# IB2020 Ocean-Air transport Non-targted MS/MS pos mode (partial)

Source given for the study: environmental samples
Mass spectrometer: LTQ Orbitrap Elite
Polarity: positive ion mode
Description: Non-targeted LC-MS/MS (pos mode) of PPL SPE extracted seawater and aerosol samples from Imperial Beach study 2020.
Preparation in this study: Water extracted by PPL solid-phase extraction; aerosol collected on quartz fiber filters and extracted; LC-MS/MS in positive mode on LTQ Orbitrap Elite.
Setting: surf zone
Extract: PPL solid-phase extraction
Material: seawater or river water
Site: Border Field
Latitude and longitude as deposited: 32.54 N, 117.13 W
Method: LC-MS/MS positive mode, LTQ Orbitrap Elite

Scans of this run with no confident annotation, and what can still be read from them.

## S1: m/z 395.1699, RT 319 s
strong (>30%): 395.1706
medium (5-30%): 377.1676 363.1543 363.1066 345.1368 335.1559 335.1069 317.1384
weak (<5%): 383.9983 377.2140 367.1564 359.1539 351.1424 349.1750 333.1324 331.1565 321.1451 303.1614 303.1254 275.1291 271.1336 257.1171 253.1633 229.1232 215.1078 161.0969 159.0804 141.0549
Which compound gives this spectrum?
The ion is C20H27O8+. A better scan would help confirm this.

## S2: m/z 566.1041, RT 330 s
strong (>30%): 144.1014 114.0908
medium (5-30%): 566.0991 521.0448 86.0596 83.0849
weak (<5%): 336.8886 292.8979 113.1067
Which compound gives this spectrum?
By mass alone: 144.1014 C7H14NO2+, 114.0908 C6H12NO+, 86.0596 C4H8NO+, 83.0849 C6H11+. Formula: undetermined. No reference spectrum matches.

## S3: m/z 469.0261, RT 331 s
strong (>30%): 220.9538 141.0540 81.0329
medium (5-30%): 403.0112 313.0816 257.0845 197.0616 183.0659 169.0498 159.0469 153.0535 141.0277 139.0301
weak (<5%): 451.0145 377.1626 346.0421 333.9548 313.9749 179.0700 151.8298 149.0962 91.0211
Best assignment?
By mass alone: 169.0498 C9H5N4+, 141.0540 C7H9O3+, 81.0329 C5H5O+. Formula: undetermined. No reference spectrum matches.

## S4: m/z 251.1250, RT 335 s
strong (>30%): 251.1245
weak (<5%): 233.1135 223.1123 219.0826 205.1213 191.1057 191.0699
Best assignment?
Best ion formula, uncertain: C12H20NaO4+. A better scan would help confirm this.

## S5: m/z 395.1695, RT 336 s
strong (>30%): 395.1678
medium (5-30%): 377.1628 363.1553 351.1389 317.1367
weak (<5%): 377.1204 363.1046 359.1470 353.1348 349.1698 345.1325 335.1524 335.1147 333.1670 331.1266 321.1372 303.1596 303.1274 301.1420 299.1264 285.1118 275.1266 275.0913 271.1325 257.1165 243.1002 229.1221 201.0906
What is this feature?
Best ion formula, uncertain: C20H27O8+.

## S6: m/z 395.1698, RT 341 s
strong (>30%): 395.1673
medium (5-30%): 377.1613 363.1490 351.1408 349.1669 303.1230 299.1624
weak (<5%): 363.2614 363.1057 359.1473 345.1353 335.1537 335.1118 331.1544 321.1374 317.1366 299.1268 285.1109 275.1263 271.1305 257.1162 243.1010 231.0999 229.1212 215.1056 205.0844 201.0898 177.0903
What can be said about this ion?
Ion C20H27O8+, likely [M+H]+ of C20H26O8; structure open.
Ranked candidates for C20H26O8 [M+H]+: COC(=O)C(C)C1OC(=O)C=C2C1C(O)C1OC(=O)C3(C)CCC(O)C2(C)C13: 19%; COC(=O)C1CC(OC(C)=O)C(=O)C2C1(C)CCC1C(=O)OC(C=O)CC12C: 3%; something else: 78%
Peaks: 395.1673 = C20H27O8+ precursor; 359.1473 = C20H23O6+ (loss of 2 H2O); 335.1118 = C17H19O7+ (loss of C3H8O); 317.1366 = C18H21O5+ (loss of C2H6O3); 299.1624 = C19H23O3+ (loss of CH4O5); 299.1268 = C18H19O4+ (loss of C2H8O4); 285.1109 = C17H17O4+ (loss of C3H10O4); 275.1263 = C16H19O4+ (loss of C4H8O4); 257.1162 = C16H17O3+ (loss of C4H10O5); 243.1010 = C15H15O3+ (loss of C5H12O5); 231.0999 = C14H15O3+ (loss of C6H12O5); 229.1212 = C15H17O2+ (loss of C5H10O6); 215.1056 = C14H15O2+ (loss of C6H12O6); 205.0844 = C12H13O3+ (loss of C8H14O5); 201.0898 = C13H13O2+ (loss of C7H14O6); 177.0903 = C11H13O2+

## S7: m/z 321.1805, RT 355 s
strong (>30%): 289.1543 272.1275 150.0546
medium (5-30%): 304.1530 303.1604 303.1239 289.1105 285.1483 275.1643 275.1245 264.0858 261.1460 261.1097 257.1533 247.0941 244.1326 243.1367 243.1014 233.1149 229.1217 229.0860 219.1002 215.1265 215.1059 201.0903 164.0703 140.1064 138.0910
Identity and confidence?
Ion C17H25N2O4+, likely [M+H]+ of C17H24N2O4; structure open.
Peaks: 304.1530 = C17H22NO4+ (loss of NH3); 289.1543 = C16H21N2O3+ (loss of CH4O); 272.1275 = C16H18NO3+ (loss of CH7NO); 244.1326 = C15H18NO2+ (loss of C2H7NO2); 243.1367 = C16H19O2+ (loss of CH6N2O2); 243.1014 = C15H15O3+ (loss of C2H10N2O); 229.1217 = C15H17O2+ (loss of C2H8N2O2); 219.1002 = C13H15O3+ (loss of C4H10N2O); 215.1265 = C11H19O4+ (loss of C6H6N2); 215.1059 = C14H15O2+ (loss of C3H10N2O2); 201.0903 = C13H13O2+ (loss of C4H12N2O2); 164.0703 = C9H10NO2+ (loss of C8H15NO2); 150.0546 = C8H8NO2+ (loss of C9H17NO2); 140.1064 = C8H14NO+ (loss of C9H11NO3); 138.0910 = C8H12NO+ (loss of C9H13NO3)

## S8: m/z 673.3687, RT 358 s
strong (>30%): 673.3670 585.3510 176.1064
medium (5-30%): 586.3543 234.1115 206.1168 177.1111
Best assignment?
Formula candidates: C36H53N2O10+ 0.41. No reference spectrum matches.

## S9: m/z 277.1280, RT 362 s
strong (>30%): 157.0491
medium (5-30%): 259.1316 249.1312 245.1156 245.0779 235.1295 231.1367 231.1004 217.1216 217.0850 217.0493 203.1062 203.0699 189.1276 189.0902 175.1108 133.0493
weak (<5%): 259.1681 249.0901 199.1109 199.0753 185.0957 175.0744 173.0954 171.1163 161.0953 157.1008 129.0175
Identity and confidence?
[M+H]+ of C12H20O7; best candidate, uncertain: Triethyl citrate, CCOC(=O)CC(O)(CC(=O)OCC)C(=O)OCC.
Ranked candidates for C12H20O7 [M+H]+: Triethyl citrate, CCOC(=O)CC(O)(CC(=O)OCC)C(=O)OCC: 59%; diethyl 3-hydroxy-3-(2-methoxyacetyl)pentanedioate, CCOC(=O)CC(O)(CC(=O)OCC)C(=O)COC: 3%; something else: 38%
Peaks: 249.1312 = C11H21O6+ (loss of CO); 175.0744 = C11H11O2+ (loss of CH10O5); 157.0491 = C7H9O4+ (loss of C5H12O3); 133.0493 = C5H9O4+ (loss of C7H12O3); 129.0175 = C5H5O4+ (loss of C7H16O3)

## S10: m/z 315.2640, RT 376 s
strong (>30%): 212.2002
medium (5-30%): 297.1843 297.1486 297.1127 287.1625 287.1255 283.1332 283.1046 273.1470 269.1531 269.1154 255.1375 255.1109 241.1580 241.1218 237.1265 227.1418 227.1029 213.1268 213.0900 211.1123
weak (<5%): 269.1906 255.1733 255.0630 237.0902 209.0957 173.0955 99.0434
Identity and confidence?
[M+H]+ of C17H34N2O3; best candidate, uncertain: 2-[3-(decanoylamino)propyl-dimethylazaniumyl]acetate, CCCCCCCCCC(=O)NCCC[N+](C)(C)CC(=O)[O-].

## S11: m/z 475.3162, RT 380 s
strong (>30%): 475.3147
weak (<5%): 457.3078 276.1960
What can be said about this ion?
The ion is C27H43N2O5+. A better scan would help confirm this.

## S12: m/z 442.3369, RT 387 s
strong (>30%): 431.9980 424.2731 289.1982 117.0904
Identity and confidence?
The ion is C21H48NO8+. A better scan would help confirm this.

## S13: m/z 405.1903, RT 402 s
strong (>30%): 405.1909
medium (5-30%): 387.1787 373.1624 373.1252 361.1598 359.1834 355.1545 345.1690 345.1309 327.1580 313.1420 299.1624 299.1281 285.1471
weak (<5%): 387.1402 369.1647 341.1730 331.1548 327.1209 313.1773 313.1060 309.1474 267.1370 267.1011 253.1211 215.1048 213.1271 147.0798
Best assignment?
Ion C22H29O7+, likely [M+H]+ of C22H28O7; structure open. Class: Prenol lipids.
Peaks: 405.1909 = C22H29O7+ precursor; 387.1787 = C22H27O6+ (loss of H2O); 373.1624 = C21H25O6+ (loss of CH4O); 359.1834 = C21H27O5+ (loss of CH2O2); 345.1690 = C20H25O5+ (loss of C2H4O2); 345.1309 = C19H21O6+ (loss of C3H8O); 341.1730 = C21H25O4+ (loss of CH2O2 + H2O); 327.1580 = C20H23O4+ (loss of C2H6O3); 327.1209 = C19H19O5+ (loss of C3H10O2); 313.1420 = C19H21O4+ (loss of C3H8O3); 309.1474 = C20H21O3+ (loss of C2H8O4); 299.1624 = C19H23O3+ (loss of C3H6O4); 285.1471 = C18H21O3+ (loss of C4H8O4); 267.1370 = C18H19O2+ (loss of C4H10O5); 253.1211 = C17H17O2+ (loss of C5H12O5); 215.1048 = C14H15O2+ (loss of C8H14O5); 213.1271 = C15H17O+ (loss of C7H12O6); 147.0798 = C10H11O+

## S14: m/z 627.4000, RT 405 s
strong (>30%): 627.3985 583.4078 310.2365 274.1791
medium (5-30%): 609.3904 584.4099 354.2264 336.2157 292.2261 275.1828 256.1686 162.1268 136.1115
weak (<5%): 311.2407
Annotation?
Ion C36H55N2O7+, likely [M+H]+ of C36H54N2O7; structure open.
Peaks: 627.3985 = C36H55N2O7+ precursor; 583.4078 = C35H55N2O5+ (loss of CO2); 354.2264 = C19H32NO5+; 336.2157 = C19H30NO4+; 310.2365 = C18H32NO3+; 292.2261 = C18H30NO2+; 274.1791 = C17H24NO2+; 256.1686 = C17H22NO+; 162.1268 = C11H16N+; 136.1115 = C9H14N+

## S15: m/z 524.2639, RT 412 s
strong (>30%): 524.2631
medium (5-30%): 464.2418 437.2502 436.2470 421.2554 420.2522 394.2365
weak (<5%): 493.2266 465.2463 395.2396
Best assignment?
Best ion formula, uncertain: C30H38NO7+.
Peaks: 524.2631 = C30H38NO7+ precursor; 464.2418 = C28H34NO5+ (loss of C2H4O2); 436.2470 = C27H34NO4+ (loss of C3H4O3); 420.2522 = C27H34NO3+ (loss of C3H4O4); 394.2365 = C25H32NO3+ (loss of C5H6O4)
